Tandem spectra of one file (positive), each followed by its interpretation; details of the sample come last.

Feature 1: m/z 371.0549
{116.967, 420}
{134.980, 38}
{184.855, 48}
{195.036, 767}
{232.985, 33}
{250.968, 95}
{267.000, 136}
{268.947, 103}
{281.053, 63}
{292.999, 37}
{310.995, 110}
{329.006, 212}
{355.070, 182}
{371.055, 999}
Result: Likely metal adduct ion. RT = 196 s

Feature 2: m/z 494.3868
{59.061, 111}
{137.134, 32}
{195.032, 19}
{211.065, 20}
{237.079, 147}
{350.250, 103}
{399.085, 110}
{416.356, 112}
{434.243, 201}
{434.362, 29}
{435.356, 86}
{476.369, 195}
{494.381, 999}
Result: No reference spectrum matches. No confident formula. Low-mass fragments fit 137.134 C10H17+, 59.061 C2H7N2+. RT = 199 s

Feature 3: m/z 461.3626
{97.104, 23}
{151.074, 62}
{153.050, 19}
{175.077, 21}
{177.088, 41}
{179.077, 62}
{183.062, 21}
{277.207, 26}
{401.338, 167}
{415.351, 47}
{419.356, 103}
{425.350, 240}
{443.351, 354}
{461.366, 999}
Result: Best ion formula, uncertain: C29H49O4+. RT = 204 s

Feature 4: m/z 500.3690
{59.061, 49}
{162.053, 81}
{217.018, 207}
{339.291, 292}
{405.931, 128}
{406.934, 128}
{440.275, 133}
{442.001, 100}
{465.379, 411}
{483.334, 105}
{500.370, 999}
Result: Composition C29H51NNaO4+; not identified further. This ion alone may not settle the call. RT = 199 s

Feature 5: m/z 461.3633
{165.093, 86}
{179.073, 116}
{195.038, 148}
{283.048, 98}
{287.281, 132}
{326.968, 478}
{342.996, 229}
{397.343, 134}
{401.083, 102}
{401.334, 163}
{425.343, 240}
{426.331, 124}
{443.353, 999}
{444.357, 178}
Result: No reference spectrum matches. No confident formula. Losses from the precursor: H2O to 443.353, 2 H2O to 425.343. RT = 173 s

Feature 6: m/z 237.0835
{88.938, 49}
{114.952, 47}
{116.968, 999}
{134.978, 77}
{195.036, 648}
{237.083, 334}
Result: Probably not a sample metabolite as such: calcium adduct ion, CaC8H21O3S+. RT = 173 s

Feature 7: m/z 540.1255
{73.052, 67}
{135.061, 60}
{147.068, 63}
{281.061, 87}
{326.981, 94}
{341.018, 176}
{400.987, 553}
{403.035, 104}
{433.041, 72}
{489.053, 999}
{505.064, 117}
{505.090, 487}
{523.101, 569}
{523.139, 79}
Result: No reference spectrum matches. No confident formula. Losses from the precursor: NH3 to 523.101, H2O + NH3 to 505.090. RT = 197 s

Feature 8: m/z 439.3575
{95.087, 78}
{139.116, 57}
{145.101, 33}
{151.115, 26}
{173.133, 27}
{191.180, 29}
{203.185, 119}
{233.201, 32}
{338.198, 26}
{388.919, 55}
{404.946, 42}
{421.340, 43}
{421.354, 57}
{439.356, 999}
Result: Best ion formula, uncertain: C30H47O2+. RT = 196 s

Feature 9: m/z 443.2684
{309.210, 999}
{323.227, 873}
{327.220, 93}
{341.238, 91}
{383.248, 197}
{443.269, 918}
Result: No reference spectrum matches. Tentative formulas, best first: C21H39N4O4S+ (score 0.09, explains 86%). Losses from the precursor: C2H4O2 to 383.248. RT = 189 s

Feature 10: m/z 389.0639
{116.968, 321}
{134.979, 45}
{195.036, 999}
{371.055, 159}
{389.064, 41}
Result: The ion at 195.036 would be the monomer if this is a proton-bound dimer. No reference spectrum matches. No confident formula. RT = 168 s

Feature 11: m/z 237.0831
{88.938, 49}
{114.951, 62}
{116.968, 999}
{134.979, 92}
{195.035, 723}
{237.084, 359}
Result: Probably not a sample metabolite as such: calcium adduct ion, CaC8H21O3S+. RT = 196 s

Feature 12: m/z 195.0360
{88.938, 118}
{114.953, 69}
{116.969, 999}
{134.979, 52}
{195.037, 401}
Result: Likely inorganic or metal-containing ion. RT = 176 s

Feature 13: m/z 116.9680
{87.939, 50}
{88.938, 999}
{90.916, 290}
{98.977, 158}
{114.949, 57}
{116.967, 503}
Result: Likely inorganic or metal-containing ion. RT = 198 s

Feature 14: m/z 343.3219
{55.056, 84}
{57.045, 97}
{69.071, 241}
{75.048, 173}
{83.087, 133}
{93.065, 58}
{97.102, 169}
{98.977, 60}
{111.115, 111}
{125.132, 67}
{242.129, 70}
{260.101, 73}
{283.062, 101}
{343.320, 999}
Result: Best ion formula, uncertain: C21H43O3+. This scan alone may not settle the call. RT = 206 s

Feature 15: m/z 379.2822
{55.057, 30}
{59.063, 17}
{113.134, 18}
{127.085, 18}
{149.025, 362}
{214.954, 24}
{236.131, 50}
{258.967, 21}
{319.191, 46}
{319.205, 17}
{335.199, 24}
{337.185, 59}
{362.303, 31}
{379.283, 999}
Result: Composition C21H40NaO4+; not identified further. This ion alone may not settle the call. RT = 166 s

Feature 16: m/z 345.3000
{57.073, 73}
{71.087, 63}
{81.071, 41}
{85.103, 53}
{95.087, 68}
{97.103, 30}
{109.101, 33}
{123.117, 35}
{235.245, 36}
{253.253, 274} (C17H33O+)
{271.263, 71} (C17H35O2+)
{327.290, 999} (C20H39O3+)
{345.301, 220} (precursor)
Result: Likely the lipid MG 17:0 (C20H40O4, [M+H]+). RT = 186 s

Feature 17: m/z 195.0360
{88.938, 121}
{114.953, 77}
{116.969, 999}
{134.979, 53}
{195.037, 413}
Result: Likely inorganic or metal-containing ion. RT = 196 s

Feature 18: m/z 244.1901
{55.056, 296}
{69.071, 223} (C5H9+)
{83.089, 397}
{95.087, 150}
{97.101, 168} (C7H13+)
{101.009, 237}
{143.054, 213}
{163.148, 840} (C12H19+)
{181.155, 411}
{198.182, 185}
{208.170, 151} (C13H22NO+)
{226.181, 316} (C13H24NO2+)
{227.164, 961} (C13H23O3+)
{244.190, 999} (precursor)
Result: Best ion formula, uncertain: C13H26NO3+. This ion alone may not settle the call. RT = 193 s

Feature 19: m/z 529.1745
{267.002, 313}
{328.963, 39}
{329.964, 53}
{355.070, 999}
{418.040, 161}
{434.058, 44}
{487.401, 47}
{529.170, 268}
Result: Likely siloxane background ion. RT = 204 s

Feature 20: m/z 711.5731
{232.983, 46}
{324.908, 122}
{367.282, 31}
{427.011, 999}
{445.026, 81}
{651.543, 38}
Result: Best ion formula, uncertain: C40H80NaO8+. Some main peaks are unassigned, so the spectrum may be mixed. RT = 190 s

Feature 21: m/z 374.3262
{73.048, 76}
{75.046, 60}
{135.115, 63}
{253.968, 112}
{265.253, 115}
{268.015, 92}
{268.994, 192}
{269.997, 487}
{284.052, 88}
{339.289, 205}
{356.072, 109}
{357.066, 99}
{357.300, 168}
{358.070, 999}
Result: Composition C21H44NO4+; not identified further. This scan alone may not settle the call. Some main peaks are unassigned, so the spectrum may be mixed. RT = 174 s

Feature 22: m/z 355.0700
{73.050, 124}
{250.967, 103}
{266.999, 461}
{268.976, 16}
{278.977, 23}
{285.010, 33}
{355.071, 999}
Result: Likely siloxane background ion. RT = 178 s

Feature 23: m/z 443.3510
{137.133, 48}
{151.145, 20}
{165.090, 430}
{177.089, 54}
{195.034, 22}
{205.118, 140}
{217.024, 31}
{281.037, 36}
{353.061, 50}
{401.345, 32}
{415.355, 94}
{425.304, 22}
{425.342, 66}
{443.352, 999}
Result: Best ion formula, uncertain: C29H47O3+. RT = 169 s

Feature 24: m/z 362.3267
{57.074, 49}
{71.088, 33}
{95.087, 35}
{253.252, 240} (C17H33O+)
{271.264, 63} (C17H35O2+)
{327.290, 999} (C20H39O3+)
{345.301, 534} (C20H41O4+)
{362.327, 79} (precursor)
Result: Likely the lipid MG 17:0 (C20H40O4, [M+NH4]+). RT = 186 s

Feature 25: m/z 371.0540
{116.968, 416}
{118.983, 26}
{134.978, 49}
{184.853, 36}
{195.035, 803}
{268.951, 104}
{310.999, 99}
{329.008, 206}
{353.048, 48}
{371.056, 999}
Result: Likely metal adduct ion. RT = 166 s

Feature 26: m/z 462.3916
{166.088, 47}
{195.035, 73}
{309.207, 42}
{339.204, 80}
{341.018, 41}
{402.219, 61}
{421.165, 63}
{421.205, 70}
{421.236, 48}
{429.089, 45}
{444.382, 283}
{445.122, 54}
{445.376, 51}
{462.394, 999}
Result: Best ion formula, uncertain: C29H52NO3+. This scan alone may not settle the call. RT = 190 s

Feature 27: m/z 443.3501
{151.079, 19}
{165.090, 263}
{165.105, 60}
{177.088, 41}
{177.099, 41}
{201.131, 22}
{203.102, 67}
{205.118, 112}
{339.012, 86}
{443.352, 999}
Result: Best ion formula, uncertain: C29H47O3+. This scan alone may not settle the call. RT = 201 s

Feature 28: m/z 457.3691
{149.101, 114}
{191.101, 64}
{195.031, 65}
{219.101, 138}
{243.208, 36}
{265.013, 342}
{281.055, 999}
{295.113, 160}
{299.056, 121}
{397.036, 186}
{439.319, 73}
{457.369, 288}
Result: Best ion formula, uncertain: C30H49O3+. This ion alone may not settle the call. RT = 199 s

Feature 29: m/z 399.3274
{97.066, 24} (C6H9O+)
{133.102, 17} (C10H13+)
{149.097, 17} (C10H13O+)
{159.117, 17} (C12H15+)
{177.127, 64} (C12H17O+)
{199.072, 17}
{256.966, 19}
{269.192, 18}
{299.166, 26}
{299.239, 18} (C21H31O+)
{338.968, 29}
{363.305, 19} (C27H39+)
{381.317, 211} (C27H41O+)
{399.326, 999} (precursor)
Result: Best ion formula, uncertain: C27H43O2+. Class: Steroids and steroid derivatives. RT = 181 s.
Candidates, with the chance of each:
  0.25 Calcitriol, C=C1C(=CC=C2CCCC3(C)C2CCC3C(C)CCCC(C)(C)O)CC(O)CC1O as [M+H-H2O]+
  0.18 Secalciferol, C=C1CCC(O)CC1=CC=C1CCCC2(C)C1CCC2C(C)CCC(O)C(C)(C)O as [M+H-H2O]+
  0.08 Tacalcitol, C=C1C(=CC=C2CCCC3(C)C2CCC3C(C)CCC(O)C(C)C)CC(O)CC1O as [M+H-H2O]+
  0.05 C=C1CCC(O)CC1=CC=C1CCCC2(C)C1CC(=O)C2C(C)CCCC(C)C as [M+H]+
  0.44 other

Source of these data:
Source given for the study: Homo sapiens/Rattus norvegicus
Method: QTOF positive mode
Study: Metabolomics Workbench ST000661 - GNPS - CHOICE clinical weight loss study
